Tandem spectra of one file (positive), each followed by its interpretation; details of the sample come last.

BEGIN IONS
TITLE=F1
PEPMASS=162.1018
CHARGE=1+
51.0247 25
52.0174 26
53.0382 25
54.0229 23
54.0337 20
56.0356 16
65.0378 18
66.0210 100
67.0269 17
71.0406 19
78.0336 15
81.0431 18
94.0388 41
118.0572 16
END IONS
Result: Ion C9H12N3+, likely [M+H]+ of C9H11N3; structure open. (p = 0.83). Retention time: 0.6 min.
Peaks:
- 94.0388 C4H4N3+
- 81.0431 C4H5N2+
- 78.0336 C5H4N+
- 65.0378 C5H5+
- 54.0337 C3H4N+
- 53.0382 C4H5+
- 52.0174 C3H2N+

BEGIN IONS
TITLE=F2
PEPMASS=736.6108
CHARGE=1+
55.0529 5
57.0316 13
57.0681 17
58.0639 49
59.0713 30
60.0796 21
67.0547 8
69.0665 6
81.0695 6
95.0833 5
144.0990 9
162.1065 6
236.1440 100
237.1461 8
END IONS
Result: By mass alone: 67.0547 C5H7+, 60.0796 C3H10N+, 58.0639 C3H8N+, 57.0681 C4H9+. No formula scored well. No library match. Retention time: 1.3 min.

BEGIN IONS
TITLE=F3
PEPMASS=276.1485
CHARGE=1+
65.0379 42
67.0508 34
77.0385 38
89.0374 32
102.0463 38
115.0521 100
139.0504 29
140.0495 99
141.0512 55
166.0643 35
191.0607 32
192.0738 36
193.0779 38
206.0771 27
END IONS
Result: Best ion formula, uncertain: C18H18N3+. This ion alone may not settle the call. Some main peaks are unassigned, so the spectrum may be mixed. Retention time: 1.6 min.

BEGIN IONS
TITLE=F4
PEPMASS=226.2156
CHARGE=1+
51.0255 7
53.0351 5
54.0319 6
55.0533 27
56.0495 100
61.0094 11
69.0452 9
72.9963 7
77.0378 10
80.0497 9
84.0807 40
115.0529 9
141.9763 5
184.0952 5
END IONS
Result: Ion C14H28NO+, likely [M+H]+ of C14H27NO; structure open. (p = 0.83). Retention time: 1.6 min.
Peaks:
- 84.0807 C5H10N+
- 80.0497 C5H6N+
- 77.0378 C6H5+
- 56.0495 C3H6N+
- 55.0533 C4H7+

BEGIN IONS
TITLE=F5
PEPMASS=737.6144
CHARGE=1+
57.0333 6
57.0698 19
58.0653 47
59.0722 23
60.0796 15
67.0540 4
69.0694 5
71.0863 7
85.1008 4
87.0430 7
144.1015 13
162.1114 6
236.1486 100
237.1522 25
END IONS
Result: By mass alone: 87.0430 C4H7O2+, 71.0863 C5H11+, 69.0694 C5H9+, 60.0796 C3H10N+, 58.0653 C3H8N+, 57.0698 C4H9+, 57.0333 C3H5O+. No formula scored well. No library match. Retention time: 1.9 min.

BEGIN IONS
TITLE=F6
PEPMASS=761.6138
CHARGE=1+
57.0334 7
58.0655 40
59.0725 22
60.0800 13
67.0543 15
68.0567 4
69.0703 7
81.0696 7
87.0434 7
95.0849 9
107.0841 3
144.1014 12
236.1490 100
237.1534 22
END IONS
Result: By mass alone: 87.0434 C4H7O2+, 69.0703 C5H9+, 67.0543 C5H7+, 60.0800 C3H10N+, 58.0655 C3H8N+, 57.0334 C3H5O+. No formula scored well. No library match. Retention time: 2.2 min.

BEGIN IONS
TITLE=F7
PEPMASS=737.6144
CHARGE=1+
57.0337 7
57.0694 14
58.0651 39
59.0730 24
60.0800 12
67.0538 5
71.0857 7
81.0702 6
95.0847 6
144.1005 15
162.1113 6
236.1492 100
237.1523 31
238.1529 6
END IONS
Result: By mass alone: 81.0702 C6H9+, 71.0857 C5H11+, 60.0800 C3H10N+, 58.0651 C3H8N+, 57.0694 C4H9+, 57.0337 C3H5O+. Ranked ion formulas (unconfirmed): C40H86N2O7P+ 0.14. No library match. Retention time: 2.4 min.

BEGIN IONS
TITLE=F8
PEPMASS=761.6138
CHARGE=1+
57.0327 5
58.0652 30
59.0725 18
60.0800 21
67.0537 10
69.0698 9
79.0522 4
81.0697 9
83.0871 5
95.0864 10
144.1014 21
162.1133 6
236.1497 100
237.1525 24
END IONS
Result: By mass alone: 95.0864 C7H11+, 81.0697 C6H9+, 69.0698 C5H9+, 60.0800 C3H10N+, 58.0652 C3H8N+. No formula scored well. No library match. Retention time: 2.7 min.

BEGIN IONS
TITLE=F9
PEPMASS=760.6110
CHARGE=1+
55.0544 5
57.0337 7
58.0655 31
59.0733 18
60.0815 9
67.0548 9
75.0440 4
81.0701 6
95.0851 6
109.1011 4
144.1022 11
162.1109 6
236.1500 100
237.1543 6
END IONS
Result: By mass alone: 81.0701 C6H9+, 67.0548 C5H7+, 60.0815 C3H10N+, 58.0655 C3H8N+, 57.0337 C3H5O+. No formula scored well. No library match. Retention time: 2.7 min.

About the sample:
Organism or sample type: Antarctic bacteria
Acquired on: Agilent QTOF
Medium: IMA
Treatment: lipopolysaccharide (LPS)
Data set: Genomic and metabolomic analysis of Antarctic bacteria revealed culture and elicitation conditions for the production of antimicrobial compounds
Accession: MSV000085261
